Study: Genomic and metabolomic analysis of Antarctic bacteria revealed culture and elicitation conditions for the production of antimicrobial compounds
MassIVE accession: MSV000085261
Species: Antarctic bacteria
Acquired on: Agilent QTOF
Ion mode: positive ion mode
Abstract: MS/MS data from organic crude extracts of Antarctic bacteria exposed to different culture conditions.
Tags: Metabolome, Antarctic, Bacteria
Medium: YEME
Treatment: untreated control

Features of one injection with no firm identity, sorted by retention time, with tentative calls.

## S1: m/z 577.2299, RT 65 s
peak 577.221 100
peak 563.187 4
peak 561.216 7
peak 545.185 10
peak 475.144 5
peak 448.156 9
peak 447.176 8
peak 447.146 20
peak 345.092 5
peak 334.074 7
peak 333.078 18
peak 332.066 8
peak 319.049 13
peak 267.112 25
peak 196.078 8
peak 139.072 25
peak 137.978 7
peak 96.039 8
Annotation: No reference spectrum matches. Ranked ion formulas (unconfirmed): C27H37N4O8S+, score 0.27.

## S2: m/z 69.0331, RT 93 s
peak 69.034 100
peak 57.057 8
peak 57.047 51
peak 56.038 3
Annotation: Best ion formula, uncertain: C4H5O+.

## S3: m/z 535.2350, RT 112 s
peak 535.236 46 = C24H39O13+ (precursor)
peak 517.208 54
peak 503.240 79
peak 449.198 62 = C20H33O11+ (loss of C4H6O2)
peak 431.190 34 = C20H31O10+ (loss of C4H8O3)
peak 364.155 48
peak 363.163 97 = C16H27O9+ (loss of C8H12O4)
peak 345.152 46 = C16H25O8+ (loss of C8H14O5)
peak 270.833 46
peak 260.119 30
peak 259.119 92
peak 173.089 27
peak 155.069 88 = C8H11O3+
peak 141.092 97 = C8H13O2+
peak 87.043 35 = C4H7O2+
peak 70.040 41
peak 69.034 100 = C4H5O+
peak 59.058 30
Annotation: Tentatively CC(O)CC(=O)OC(C)CC(=O)OC(C)CC(=O)OC(C)CC(=O)OC(C)CC(=O)OC(C)CC(=O)O (C24H38O13, [M+H]+). This scan alone may not settle the call. Estimated probability 0.69.
Possible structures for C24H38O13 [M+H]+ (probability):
- CC(O)CC(=O)OC(C)CC(=O)OC(C)CC(=O)OC(C)CC(=O)OC(C)CC(=O)OC(C)CC(=O)O, p=0.69
- something else, p=0.31

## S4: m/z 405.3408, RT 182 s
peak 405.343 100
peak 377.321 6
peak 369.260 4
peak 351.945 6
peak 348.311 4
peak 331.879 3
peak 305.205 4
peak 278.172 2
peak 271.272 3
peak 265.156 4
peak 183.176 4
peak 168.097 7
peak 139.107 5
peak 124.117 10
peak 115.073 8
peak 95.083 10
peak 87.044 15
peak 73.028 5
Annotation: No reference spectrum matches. No formula scored well. Small ions: 87.044 C4H7O2+, 73.028 C3H5O2+.

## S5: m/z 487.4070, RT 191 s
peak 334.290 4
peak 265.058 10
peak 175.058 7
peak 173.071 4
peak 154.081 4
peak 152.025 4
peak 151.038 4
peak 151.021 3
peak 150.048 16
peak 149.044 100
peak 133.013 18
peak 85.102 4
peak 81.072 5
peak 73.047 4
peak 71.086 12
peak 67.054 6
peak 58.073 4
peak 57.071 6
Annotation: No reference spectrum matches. No formula scored well. Small ions: 71.086 C5H11+, 57.071 C4H9+.
